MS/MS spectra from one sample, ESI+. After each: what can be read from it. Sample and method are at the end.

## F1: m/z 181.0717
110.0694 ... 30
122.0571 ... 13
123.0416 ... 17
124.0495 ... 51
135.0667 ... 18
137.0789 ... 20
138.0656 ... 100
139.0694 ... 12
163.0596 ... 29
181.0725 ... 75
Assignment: Ion C7H9N4O2+, likely [M+H]+ of C7H8N4O2; structure open. This scan alone may not settle the call. Estimated probability 0.87. Observed at 30 s.
Assigned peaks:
123.0416 C5H5N3O+•
124.0495 C5H6N3O+ (loss of C2H3NO)
135.0667 C6H7N4+ (loss of CH2O2)
138.0656 C6H8N3O+ (loss of HNCO)
181.0725 C7H9N4O2+ precursor
Structure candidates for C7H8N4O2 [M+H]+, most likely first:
Theobromine, Cn1cnc2c1c(=O)[nH]c(=O)n2C 0.09
1,7-dimethyl-9H-purine-6,8-dione, Cn1cnc2[nH]c(=O)n(C)c2c1=O 0.03
3,7-dimethyl-9H-purine-6,8-dione, Cn1cnc(=O)c2c1[nH]c(=O)n2C 0.03
none of these 0.85

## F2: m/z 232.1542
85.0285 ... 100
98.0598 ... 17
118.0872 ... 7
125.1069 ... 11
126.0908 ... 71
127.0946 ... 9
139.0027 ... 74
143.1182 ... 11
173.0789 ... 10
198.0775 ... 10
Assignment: Ion formula C11H22NO4+; adduct and structure open. This scan alone may not settle the call. Estimated probability 0.98. Observed at 31 s.
Assigned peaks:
85.0285 C4H5O2+
98.0598 C5H8NO+
126.0908 C7H12NO+

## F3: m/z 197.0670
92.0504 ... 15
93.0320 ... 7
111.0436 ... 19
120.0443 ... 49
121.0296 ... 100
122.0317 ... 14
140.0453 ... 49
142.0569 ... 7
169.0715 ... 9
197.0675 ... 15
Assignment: Ion formula C7H9N4O3+; adduct and structure open. Observed at 34 s.

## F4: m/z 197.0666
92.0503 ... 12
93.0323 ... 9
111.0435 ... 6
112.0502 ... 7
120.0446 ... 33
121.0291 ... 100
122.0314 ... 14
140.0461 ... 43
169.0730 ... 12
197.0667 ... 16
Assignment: Ion formula C7H9N4O3+; adduct and structure open. This scan alone may not settle the call. Observed at 36 s.

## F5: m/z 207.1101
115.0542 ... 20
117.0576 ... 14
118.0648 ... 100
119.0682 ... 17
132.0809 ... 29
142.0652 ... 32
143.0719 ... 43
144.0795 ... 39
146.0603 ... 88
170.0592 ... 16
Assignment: Ion formula C9H16N2NaO2+; adduct and structure open. Another ion of the same compound would help confirm this. Observed at 47 s.

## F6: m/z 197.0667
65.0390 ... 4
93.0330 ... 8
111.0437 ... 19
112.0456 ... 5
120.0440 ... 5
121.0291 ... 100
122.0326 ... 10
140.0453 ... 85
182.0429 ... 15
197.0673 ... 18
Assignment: Tentatively 1,7-dimethyluric acid, Cn1c(=O)[nH]c2[nH]c(=O)n(C)c2c1=O (C7H8N4O3, [M+H]+). Estimated probability 0.62. Observed at 48 s.
Assigned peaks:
65.0390 C5H5+
140.0453 C5H6N3O2+ (loss of C2H3NO)
182.0429 C6H6N4O3+•
197.0673 C7H9N4O3+ precursor
Structure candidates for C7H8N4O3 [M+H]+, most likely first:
1,7-dimethyluric acid, Cn1c(=O)[nH]c2[nH]c(=O)n(C)c2c1=O 0.62
1,3-dimethyluric acid, Cn1c(=O)c2[nH]c(=O)[nH]c2n(C)c1=O 0.04
none of these 0.34

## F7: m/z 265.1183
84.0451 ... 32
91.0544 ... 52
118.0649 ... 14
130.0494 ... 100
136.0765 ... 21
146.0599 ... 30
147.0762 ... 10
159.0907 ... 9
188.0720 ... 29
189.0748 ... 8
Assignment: Tentatively Phenylacetylglutamine, NC(=O)CCC(NC(=O)Cc1ccccc1)C(=O)O (C13H16N2O4, [M+H]+). Estimated probability 0.70. Observed at 54 s.
Assigned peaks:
84.0451 C4H6NO+
91.0544 C7H7+
118.0649 C8H8N+
130.0494 C5H8NO3+
146.0599 C9H8NO+
147.0762 C5H11N2O3+
159.0907 C10H11N2+
Structure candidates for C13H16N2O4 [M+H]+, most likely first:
Phenylacetylglutamine, NC(=O)CCC(NC(=O)Cc1ccccc1)C(=O)O 0.70
none of these 0.30

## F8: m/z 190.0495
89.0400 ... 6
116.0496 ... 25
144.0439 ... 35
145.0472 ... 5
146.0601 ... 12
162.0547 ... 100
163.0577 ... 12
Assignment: Likely Kynurenic acid, O=C(O)c1cc(=O)c2ccccc2[nH]1 (C10H7NO3, [M+H]+). Estimated probability 0.79. Observed at 70 s.
Assigned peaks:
116.0496 C8H6N+ (loss of C2H2O3)
144.0439 C9H6NO+ (loss of CH2O2)
146.0601 C9H8NO+ (loss of CO2)
162.0547 C9H8NO2+ (loss of CO)
Structure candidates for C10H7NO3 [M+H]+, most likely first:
Kynurenic acid, O=C(O)c1cc(=O)c2ccccc2[nH]1 0.79
8-hydroxy-2-quinolinecarboxylic acid, O=C(O)c1ccc2cccc(O)c2n1 0.05
none of these 0.16

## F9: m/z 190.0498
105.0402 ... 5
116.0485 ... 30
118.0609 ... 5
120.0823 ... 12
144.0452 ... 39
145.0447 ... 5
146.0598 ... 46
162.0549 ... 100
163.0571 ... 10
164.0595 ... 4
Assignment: Likely Kynurenic acid, O=C(O)c1cc(=O)c2ccccc2[nH]1 (C10H7NO3, [M+H]+). Likely class: Quinolines and derivatives. Estimated probability 0.76. Observed at 83 s.
Assigned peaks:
116.0485 C8H6N+ (loss of C2H2O3)
144.0452 C9H6NO+ (loss of CH2O2)
146.0598 C9H8NO+ (loss of CO2)
162.0549 C9H8NO2+ (loss of CO)
Structure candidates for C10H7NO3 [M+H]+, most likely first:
Kynurenic acid, O=C(O)c1cc(=O)c2ccccc2[nH]1 0.76
8-hydroxy-2-quinolinecarboxylic acid, O=C(O)c1ccc2cccc(O)c2n1 0.05
none of these 0.19

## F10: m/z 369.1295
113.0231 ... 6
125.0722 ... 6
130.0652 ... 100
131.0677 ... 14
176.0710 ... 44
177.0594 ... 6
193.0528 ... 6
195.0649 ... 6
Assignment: Ion C16H21N2O8+, likely [M+NH4]+ of C16H17NO8; structure open. Estimated probability 0.77. Observed at 142 s.
Assigned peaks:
113.0231 C5H5O3+
130.0652 C9H8N+
176.0710 C10H10NO2+
195.0649 C10H11O4+
Structure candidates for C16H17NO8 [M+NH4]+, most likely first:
Indolylacetylglucuronide, O=C(Cc1c[nH]c2ccccc12)OC1OC(C(=O)O)C(O)C(O)C1O 0.13
O=C(O)Cc1cn(C2OC(C(=O)O)C(O)C(O)C2O)c2ccccc12 (in silico) 0.04
none of these 0.83

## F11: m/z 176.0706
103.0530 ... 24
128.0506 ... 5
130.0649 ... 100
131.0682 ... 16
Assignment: Likely Indole-3-acetic acid, O=C(O)Cc1c[nH]c2ccccc12 (C10H9NO2, [M+H]+). Likely class: Indoles and derivatives. This scan alone may not settle the call. Estimated probability 0.71. Observed at 164 s.
Assigned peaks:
130.0649 C9H8N+ indolylmethyl (quinolinium)
Structure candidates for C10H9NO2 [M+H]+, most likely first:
Indole-3-acetic acid, O=C(O)Cc1c[nH]c2ccccc12 0.71
none of these 0.29

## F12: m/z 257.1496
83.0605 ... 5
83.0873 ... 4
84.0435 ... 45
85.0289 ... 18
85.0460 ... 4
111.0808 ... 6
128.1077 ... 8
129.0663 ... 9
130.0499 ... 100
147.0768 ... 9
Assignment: Ion C12H21N2O4+, likely [M+H]+ of C12H20N2O4; structure open. Estimated probability 0.71. Observed at 165 s.
Assigned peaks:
83.0605 C4H7N2+
84.0435 C4H6NO+
85.0289 C4H5O2+
111.0808 C7H11O+
128.1077 C7H14NO+
129.0663 C5H9N2O2+
130.0499 C5H8NO3+
147.0768 C5H11N2O3+
Structure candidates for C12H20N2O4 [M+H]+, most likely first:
N(2)-[(2E)-3-methylhex-2-enoyl]-glutamine, CCCC(C)=CC(=O)NC(CCC(N)=O)C(=O)O 0.17
5-amino-2-(hept-2-enoylamino)-5-oxopentanoic acid, CCCCC=CC(=O)NC(CCC(N)=O)C(=O)O (in silico) 0.06
none of these 0.77

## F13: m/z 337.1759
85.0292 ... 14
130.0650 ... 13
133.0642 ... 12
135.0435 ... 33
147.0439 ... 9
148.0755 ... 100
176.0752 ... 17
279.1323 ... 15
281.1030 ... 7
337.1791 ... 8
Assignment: Best ion formula, uncertain: C17H25N2O5+. Estimated probability 0.86. Observed at 174 s.
Assigned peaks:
85.0292 C4H5O2+
130.0650 C9H8N+
133.0642 C9H9O+
135.0435 C8H7O2+
147.0439 C9H7O2+
148.0755 C9H10NO+
337.1791 C17H25N2O5+ precursor

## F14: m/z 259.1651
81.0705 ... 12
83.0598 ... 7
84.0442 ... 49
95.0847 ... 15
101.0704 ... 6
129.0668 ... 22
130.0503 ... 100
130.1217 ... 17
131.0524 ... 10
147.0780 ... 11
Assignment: Tentatively 4-methylhexanoylglutamine, CCC(C)CCC(=O)NC(CCC(N)=O)C(=O)O or a related isomer (C12H22N2O4, [M+H]+). Likely class: Carboxylic acids and derivatives. Estimated probability 0.52. Observed at 187 s.
Assigned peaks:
81.0705 C6H9+
83.0598 C4H7N2+
84.0442 C4H6NO+
95.0847 C7H11+
101.0704 C4H9N2O+
130.0503 C5H8NO3+
130.1217 C7H16NO+
Structure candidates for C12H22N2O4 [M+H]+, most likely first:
Gln-C7:0, CCCCCCC(=O)NC(CCC(N)=O)C(=O)O 0.30
4-methylhexanoylglutamine, CCC(C)CCC(=O)NC(CCC(N)=O)C(=O)O 0.14
CC(C)CCCC(=O)NC(CCC(N)=O)C(=O)O (in silico) 0.04
none of these 0.52

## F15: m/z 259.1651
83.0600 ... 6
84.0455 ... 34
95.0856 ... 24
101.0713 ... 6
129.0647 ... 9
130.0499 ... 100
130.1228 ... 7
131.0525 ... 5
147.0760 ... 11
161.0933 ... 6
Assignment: Tentatively 4-methylhexanoylglutamine, CCC(C)CCC(=O)NC(CCC(N)=O)C(=O)O or a related isomer (C12H22N2O4, [M+H]+). Estimated probability 0.52. Observed at 188 s.
Assigned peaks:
83.0600 C4H7N2+
95.0856 C7H11+
101.0713 C4H9N2O+
129.0647 C5H9N2O2+
130.0499 C5H8NO3+
130.1228 C7H16NO+
147.0760 C5H11N2O3+
Structure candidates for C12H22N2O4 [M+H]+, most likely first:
Gln-C7:0, CCCCCCC(=O)NC(CCC(N)=O)C(=O)O 0.30
4-methylhexanoylglutamine, CCC(C)CCC(=O)NC(CCC(N)=O)C(=O)O 0.14
CC(C)CCCC(=O)NC(CCC(N)=O)C(=O)O (in silico) 0.04
none of these 0.52

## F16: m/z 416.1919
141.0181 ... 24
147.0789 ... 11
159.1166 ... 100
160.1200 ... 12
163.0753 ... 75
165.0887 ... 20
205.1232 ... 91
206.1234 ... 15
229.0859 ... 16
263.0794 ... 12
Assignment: Low-mass fragments fit 159.1166 C12H15+, 141.0181 C6H5O4+. Observed at 207 s.

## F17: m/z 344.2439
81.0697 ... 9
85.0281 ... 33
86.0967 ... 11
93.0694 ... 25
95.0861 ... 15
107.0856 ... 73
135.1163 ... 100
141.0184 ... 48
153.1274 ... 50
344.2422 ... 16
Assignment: A weak lead: CAR 11:1;O, C18H33NO5, [M+H]+. This scan alone may not settle the call. Estimated probability 0.54. Observed at 208 s.
Assigned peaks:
81.0697 C6H9+
85.0281 C4H5O2+
86.0967 C5H12N+
93.0694 C7H9+
95.0861 C7H11+
107.0856 C8H11+
135.1163 C10H15+
141.0184 C6H5O4+
153.1274 C10H17O+
344.2422 C18H34NO5+ precursor

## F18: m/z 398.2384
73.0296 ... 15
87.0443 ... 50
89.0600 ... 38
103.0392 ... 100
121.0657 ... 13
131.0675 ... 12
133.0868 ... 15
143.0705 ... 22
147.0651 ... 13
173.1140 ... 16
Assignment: Tentatively C=CCOCCOCCOCCOCCOCCOCCOCC(=O)O (C17H32O9, [M+NH4]+). Likely class: Carboxylic acids and derivatives. Estimated probability 0.52. Observed at 212 s.
Assigned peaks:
87.0443 C4H7O2+
89.0600 C4H9O2+
103.0392 C4H7O3+
143.0705 C7H11O3+
147.0651 C6H11O4+
Structure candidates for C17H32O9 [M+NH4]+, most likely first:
C=CCOCCOCCOCCOCCOCCOCCOCC(=O)O 0.52
none of these 0.48

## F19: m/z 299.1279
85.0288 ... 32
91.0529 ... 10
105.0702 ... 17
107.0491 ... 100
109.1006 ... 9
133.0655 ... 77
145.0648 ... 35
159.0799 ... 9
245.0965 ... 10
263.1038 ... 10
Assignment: Likely Enterolactone, O=C1OCC(Cc2cccc(O)c2)C1Cc1cccc(O)c1 (C18H18O4, [M+H]+). Likely class: Furanoid lignans. Estimated probability 0.87. Observed at 218 s.
Assigned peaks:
85.0288 C4H5O2+
105.0702 C8H9+
107.0491 C7H7O+ from *Cc1cccc(O)c1
109.1006 C8H13+
133.0655 C9H9O+
145.0648 C10H9O+
159.0799 C11H11O+
245.0965 C18H13O+ (loss of 3 H2O)
Structure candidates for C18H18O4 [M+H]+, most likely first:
Enterolactone, O=C1OCC(Cc2cccc(O)c2)C1Cc1cccc(O)c1 0.87
none of these 0.13

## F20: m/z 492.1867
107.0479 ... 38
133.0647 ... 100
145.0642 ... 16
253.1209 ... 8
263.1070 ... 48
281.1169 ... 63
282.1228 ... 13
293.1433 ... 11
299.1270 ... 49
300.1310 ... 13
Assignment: Tentatively Enterolactone 3''-glucuronide, O=C1OCC(Cc2cccc(OC3OC(C(=O)O)C(O)C(O)C3O)c2)C1Cc1cccc(O)c1 or a related isomer (C24H26O10, [M+NH4]+). Estimated probability 0.51. Observed at 220 s.
Assigned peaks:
133.0647 C9H9O+
145.0642 C10H9O+
263.1070 C18H15O2+
281.1169 C18H17O3+
299.1270 C18H19O4+
Structure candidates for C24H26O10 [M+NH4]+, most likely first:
Enterolactone 3''-glucuronide, O=C1OCC(Cc2cccc(OC3OC(C(=O)O)C(O)C(O)C3O)c2)C1Cc1cccc(O)c1 0.26
Enterolactone 3'-glucuronide, O=C1OCC(Cc2cccc(O)c2)C1Cc1cccc(OC2OC(C(=O)O)C(O)C(O)C2O)c1 0.24
none of these 0.50

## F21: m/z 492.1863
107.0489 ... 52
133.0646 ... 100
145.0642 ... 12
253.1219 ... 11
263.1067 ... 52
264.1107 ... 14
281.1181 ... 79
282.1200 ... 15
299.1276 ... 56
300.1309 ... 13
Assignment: Tentatively Enterolactone 3''-glucuronide, O=C1OCC(Cc2cccc(OC3OC(C(=O)O)C(O)C(O)C3O)c2)C1Cc1cccc(O)c1 or a related isomer (C24H26O10, [M+NH4]+). Estimated probability 0.52. Observed at 223 s.
Assigned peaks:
107.0489 C7H7O+
133.0646 C9H9O+
145.0642 C10H9O+
253.1219 C17H17O2+
263.1067 C18H15O2+
299.1276 C18H19O4+
Structure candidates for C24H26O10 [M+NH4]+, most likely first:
Enterolactone 3''-glucuronide, O=C1OCC(Cc2cccc(OC3OC(C(=O)O)C(O)C(O)C3O)c2)C1Cc1cccc(O)c1 0.26
Enterolactone 3'-glucuronide, O=C1OCC(Cc2cccc(O)c2)C1Cc1cccc(OC2OC(C(=O)O)C(O)C(O)C2O)c1 0.24
none of these 0.50

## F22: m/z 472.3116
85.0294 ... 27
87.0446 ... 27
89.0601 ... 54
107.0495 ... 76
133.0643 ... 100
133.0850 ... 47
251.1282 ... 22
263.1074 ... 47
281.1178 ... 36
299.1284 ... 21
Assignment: Best ion formula, uncertain: C21H46NO10+. The call may need more than this one scan. Estimated probability 0.58. Observed at 224 s.
Assigned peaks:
87.0446 C4H7O2+
89.0601 C4H9O2+
107.0495 C7H7O+
133.0643 C9H9O+
133.0850 C6H13O3+
251.1282 C14H19O4+
Structure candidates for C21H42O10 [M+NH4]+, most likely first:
CCCCOCCOCCOCCOCCOCCOCCOCCOCC(=O)OC 0.26
none of these 0.74

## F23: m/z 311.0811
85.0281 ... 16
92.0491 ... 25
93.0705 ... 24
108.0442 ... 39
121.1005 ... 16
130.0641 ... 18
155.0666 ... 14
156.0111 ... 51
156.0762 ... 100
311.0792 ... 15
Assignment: Likely Sulfadimethoxine, COc1cc(NS(=O)(=O)c2ccc(N)cc2)nc(OC)n1 (C12H14N4O4S, [M+H]+). Estimated probability 0.76. Observed at 224 s.
Assigned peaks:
85.0281 C4H5O2+
92.0491 C6H6N+ from *c1ccc(N)cc1
93.0705 C7H9+
108.0442 C6H6NO+
121.1005 C9H13+
130.0641 C9H8N+
156.0111 C6H6NO2S+ from *S(=O)(=O)c1ccc(N)cc1
156.0762 C6H10N3O2+ from *Nc1cc(OC)nc(OC)n1
311.0792 C12H15N4O4S+ precursor
Structure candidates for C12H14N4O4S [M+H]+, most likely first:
Sulfadimethoxine, COc1cc(NS(=O)(=O)c2ccc(N)cc2)nc(OC)n1 0.76
sulphamoprine, COc1cc(OC)nc(NS(=O)(=O)c2ccc(N)cc2)n1 0.09
Sulfadoxine, COc1ncnc(NS(=O)(=O)c2ccc(N)cc2)c1OC 0.05
none of these 0.10

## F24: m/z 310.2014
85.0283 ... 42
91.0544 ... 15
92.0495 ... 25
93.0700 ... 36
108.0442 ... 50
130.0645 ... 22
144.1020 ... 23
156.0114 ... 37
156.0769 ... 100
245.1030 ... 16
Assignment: A weak lead: CAR 10:3, C17H27NO4, [M+H]+. Estimated probability 0.60. Observed at 225 s.
Assigned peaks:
85.0283 C4H5O2+
91.0544 C7H7+
92.0495 C6H6N+
93.0700 C7H9+
108.0442 C6H6NO+
130.0645 C9H8N+
144.1020 C7H14NO2+

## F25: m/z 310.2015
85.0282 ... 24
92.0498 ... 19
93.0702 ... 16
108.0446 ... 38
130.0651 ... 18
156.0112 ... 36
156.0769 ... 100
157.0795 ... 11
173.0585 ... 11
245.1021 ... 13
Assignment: Ion formula C17H28NO4+; adduct and structure open. This scan alone may not settle the call. Observed at 227 s.

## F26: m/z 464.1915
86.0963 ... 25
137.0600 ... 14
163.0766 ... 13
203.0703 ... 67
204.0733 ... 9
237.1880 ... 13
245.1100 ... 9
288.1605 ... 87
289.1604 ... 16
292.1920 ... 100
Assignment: Ion formula C23H30NO9+; adduct and structure open. This scan alone may not settle the call. Observed at 234 s.

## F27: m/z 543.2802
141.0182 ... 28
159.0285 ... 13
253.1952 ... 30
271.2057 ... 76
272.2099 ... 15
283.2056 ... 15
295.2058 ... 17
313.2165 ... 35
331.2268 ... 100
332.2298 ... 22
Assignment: Tentatively Cortolone-3-glucuronide, CC12CC(OC3OC(C(=O)O)C(O)C(O)C3O)CCC1CCC1C2C(=O)CC2(C)C1CCC2(O)C(O)CO or a related isomer (C27H42O11, [M+H]+). Likely class: Steroids and steroid derivatives. Estimated probability 0.51. Observed at 235 s.
Assigned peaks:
141.0182 C6H5O4+
159.0285 C6H7O5+
253.1952 C19H25+
271.2057 C19H27O+
283.2056 C20H27O+
295.2058 C21H27O+
313.2165 C21H29O2+
331.2268 C21H31O3+
Structure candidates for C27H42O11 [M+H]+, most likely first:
CC12CCC(OC3OC(C(=O)O)C(O)C(O)C3O)CC1CCC1C2C(=O)CC2(C)C1CCC2(O)C(O)CO 0.23
Cortolone-3-glucuronide, CC12CC(OC3OC(C(=O)O)C(O)C(O)C3O)CCC1CCC1C2C(=O)CC2(C)C1CCC2(O)C(O)CO 0.13
CC12CCC(O)CC1CCC1C2C(O)CC2(C)C1CCC2(O)C(=O)COC1OC(C(=O)O)C(O)C(O)C1O 0.05
none of these 0.59

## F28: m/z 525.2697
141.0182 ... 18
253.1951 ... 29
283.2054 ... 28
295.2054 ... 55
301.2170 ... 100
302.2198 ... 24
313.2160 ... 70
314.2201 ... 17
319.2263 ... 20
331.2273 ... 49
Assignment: Ion C27H41O10+, likely [M+H]+ of C27H40O10; structure open. Likely class: Steroids and steroid derivatives. Estimated probability 0.79. Observed at 240 s.
Assigned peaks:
141.0182 C6H5O4+
253.1951 C19H25+
283.2054 C20H27O+
295.2054 C21H27O+
313.2160 C21H29O2+
319.2263 C20H31O3+
331.2273 C21H31O3+
Structure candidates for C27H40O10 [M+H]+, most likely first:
CC12CC(=O)C3C(CCC4CC(O)CCC43C)C1CCC2C(=O)COC1OC(C(=O)O)C(O)C(O)C1O 0.08
CC12CC(=O)C3C(CCC4CC(OC5OC(C(=O)O)C(O)C(O)C5O)CCC43C)C1CCC2C(=O)CO 0.07
CC12CCC(=O)CC1CCC1C2CCC2(C)C1CCC2(O)C(=O)COC1OC(C(=O)O)C(O)C(O)C1O (in silico) 0.03
none of these 0.82

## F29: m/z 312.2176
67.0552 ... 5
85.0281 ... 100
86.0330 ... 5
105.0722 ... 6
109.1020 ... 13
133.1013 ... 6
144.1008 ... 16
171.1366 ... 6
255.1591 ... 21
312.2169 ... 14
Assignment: Ion formula C17H30NO4+; adduct and structure open. This scan alone may not settle the call. Estimated probability 0.98. Observed at 254 s.
Assigned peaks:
85.0281 C4H5O2+
109.1020 C8H13+
133.1013 C10H13+
144.1008 C7H14NO2+
255.1591 C14H23O4+ (loss of C3H7N)
312.2169 C17H30NO4+ precursor

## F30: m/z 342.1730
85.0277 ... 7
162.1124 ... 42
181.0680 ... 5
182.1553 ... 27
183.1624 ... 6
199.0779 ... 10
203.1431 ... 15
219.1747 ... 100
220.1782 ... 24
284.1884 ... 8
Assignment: Low-mass fragments fit 162.1124 C7H16NO3+, 85.0277 C4H5O2+. Tentative formulas, best first: C17H28NO4S+ 0.35. Observed at 275 s.

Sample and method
Organism: Homo sapiens
MS platform: maXis
Sample: material: urine; treatment: flash freeze
Data set: Urine Storage Study 5.16.22
Keywords: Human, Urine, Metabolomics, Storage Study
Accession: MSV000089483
